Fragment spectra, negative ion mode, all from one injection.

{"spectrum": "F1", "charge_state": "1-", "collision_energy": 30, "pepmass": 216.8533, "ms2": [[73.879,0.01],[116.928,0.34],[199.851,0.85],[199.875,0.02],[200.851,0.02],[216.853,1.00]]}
Reads as inorganic or metal-containing ion. Confidence 0.80. Elutes at 391 s.

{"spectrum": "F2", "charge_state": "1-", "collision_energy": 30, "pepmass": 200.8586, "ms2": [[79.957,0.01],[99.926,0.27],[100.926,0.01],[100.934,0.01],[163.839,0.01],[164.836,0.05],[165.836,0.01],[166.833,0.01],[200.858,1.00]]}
Reads as inorganic or metal-containing ion. Confidence 0.80. Elutes at 384 s.

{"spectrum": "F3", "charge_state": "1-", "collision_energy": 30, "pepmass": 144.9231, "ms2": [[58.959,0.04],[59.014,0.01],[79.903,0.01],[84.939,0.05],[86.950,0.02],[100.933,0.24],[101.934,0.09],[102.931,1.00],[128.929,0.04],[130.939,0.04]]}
Reads as inorganic or metal-containing ion. Confidence 0.80. Elutes at 384 s.

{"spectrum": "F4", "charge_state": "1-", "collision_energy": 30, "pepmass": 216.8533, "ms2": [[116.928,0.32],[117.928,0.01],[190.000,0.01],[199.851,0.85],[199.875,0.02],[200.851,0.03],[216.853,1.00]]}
Reads as inorganic or metal-containing ion. Confidence 0.80. Elutes at 387 s.

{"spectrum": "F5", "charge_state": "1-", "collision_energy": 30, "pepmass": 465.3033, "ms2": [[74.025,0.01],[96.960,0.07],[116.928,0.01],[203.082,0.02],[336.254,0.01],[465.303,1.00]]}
[M-H]- of C27H46O4S; a weak lead is cholesterol sulfate, CC(C)CCCC(C)C1CCC2C3CC=C4CC(OS(=O)(=O)O)CCC4(C)C3CCC12C or something close to it. Confidence 0.64. Elutes at 386 s.

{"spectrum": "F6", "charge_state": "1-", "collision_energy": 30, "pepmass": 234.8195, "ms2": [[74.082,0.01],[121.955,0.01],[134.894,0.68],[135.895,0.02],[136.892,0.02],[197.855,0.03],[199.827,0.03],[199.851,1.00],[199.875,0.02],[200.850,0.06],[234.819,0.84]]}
Reads as inorganic or metal-containing ion. Confidence 0.80. Elutes at 388 s.

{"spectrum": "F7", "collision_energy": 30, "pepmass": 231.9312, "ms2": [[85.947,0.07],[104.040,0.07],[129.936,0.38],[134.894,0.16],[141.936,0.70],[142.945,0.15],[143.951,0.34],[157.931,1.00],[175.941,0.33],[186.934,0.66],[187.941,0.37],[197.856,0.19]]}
Reads as inorganic or metal-containing ion. Confidence 0.80. Elutes at 388 s.

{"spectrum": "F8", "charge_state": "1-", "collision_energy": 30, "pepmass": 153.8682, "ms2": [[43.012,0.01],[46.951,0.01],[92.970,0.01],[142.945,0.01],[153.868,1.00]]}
Reads as inorganic or metal-containing ion. Confidence 0.65. Elutes at 384 s.

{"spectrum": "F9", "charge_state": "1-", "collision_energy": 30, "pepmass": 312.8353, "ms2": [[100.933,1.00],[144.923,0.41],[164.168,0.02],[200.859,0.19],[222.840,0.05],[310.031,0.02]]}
Reads as inorganic or metal-containing ion. Confidence 0.80. Elutes at 387 s.

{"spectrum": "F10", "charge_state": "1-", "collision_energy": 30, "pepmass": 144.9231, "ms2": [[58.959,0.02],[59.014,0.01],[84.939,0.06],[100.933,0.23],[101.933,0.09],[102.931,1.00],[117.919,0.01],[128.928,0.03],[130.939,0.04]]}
Reads as inorganic or metal-containing ion. Confidence 0.80. Elutes at 391 s.

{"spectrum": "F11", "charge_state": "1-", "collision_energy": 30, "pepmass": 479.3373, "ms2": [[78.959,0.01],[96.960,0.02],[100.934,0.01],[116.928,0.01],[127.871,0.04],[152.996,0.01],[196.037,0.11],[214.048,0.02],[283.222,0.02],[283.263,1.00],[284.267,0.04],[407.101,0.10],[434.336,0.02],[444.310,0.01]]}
Ion formula probably C28H47O6-. A better scan would help confirm this. Confidence 0.81. Elutes at 385 s.

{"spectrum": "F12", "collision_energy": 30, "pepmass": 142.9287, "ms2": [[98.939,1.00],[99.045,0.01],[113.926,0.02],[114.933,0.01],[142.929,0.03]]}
Reads as inorganic or metal-containing ion. Confidence 0.80. Elutes at 389 s.

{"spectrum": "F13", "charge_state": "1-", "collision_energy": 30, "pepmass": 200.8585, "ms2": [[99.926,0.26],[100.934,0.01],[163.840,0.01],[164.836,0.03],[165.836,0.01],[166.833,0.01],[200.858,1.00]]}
Reads as inorganic or metal-containing ion. Confidence 0.80. Elutes at 388 s.

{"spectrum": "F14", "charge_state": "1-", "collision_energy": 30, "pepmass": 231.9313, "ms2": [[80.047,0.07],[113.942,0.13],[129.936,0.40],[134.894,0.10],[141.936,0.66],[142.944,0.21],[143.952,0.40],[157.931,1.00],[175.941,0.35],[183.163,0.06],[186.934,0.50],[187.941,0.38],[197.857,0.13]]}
Reads as inorganic or metal-containing ion. Confidence 0.80. Elutes at 384 s.

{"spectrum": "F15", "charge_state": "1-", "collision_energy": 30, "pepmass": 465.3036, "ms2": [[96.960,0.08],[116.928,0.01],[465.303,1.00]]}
[M-H]- of C27H46O4S; probably cholesterol sulfate, CC(C)CCCC(C)C1CCC2C3CC=C4CC(OS(=O)(=O)O)CCC4(C)C3CCC12C or a near isomer. Likely class: Steroids and steroid derivatives. Confidence 0.81. Elutes at 390 s.
Candidates for C27H46O4S [M-H]-, with the chance of each: cholesterol sulfate, CC(C)CCCC(C)C1CCC2C3CC=C4CC(OS(=O)(=O)O)CCC4(C)C3CCC12C, p=44%; CC(CCC(C)(C)C)C1CCC2C3CC=C4CC(OS(=O)(=O)O)CCC4(C)C3CCC12C, p=6%; CC(C)CCCC(C)C1CC2C3CC=C4CC(OS(=O)(=O)O)CCC4(C)C3CCC2(C)C1, p=3%; not listed, p=47%

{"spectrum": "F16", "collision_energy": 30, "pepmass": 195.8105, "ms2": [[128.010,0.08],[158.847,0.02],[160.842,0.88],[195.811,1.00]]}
Reads as inorganic or metal-containing ion. A better scan would help confirm this. Confidence 0.78. Elutes at 388 s.

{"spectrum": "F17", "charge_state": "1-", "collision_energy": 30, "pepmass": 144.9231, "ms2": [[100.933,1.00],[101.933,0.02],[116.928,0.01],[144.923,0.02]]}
Reads as inorganic or metal-containing ion. A better scan would help confirm this. Confidence 0.78. Elutes at 389 s.

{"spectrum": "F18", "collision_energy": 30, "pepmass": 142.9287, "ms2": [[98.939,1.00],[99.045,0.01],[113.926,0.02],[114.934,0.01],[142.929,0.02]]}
Reads as inorganic or metal-containing ion. Confidence 0.80. Elutes at 385 s.

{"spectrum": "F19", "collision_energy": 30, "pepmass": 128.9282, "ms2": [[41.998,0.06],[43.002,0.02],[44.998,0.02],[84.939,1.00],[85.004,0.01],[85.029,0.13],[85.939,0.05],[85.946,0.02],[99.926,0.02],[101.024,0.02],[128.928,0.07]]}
Reads as inorganic or metal-containing ion. Confidence 0.80. Elutes at 391 s.

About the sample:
Organism: Mus musculus
MS platform: Thermo Orbitrap Exploris 120
Preparation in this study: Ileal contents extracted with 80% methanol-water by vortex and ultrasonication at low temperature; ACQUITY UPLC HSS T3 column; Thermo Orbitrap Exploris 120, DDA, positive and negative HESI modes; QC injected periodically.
Dose: 24 mg/kg
Time: 8 weeks
Treatment: sodium fluoride (gavage)
Strain: C57BL/6J
Extract: 80% methanol-water
Material: ileal contents
Project: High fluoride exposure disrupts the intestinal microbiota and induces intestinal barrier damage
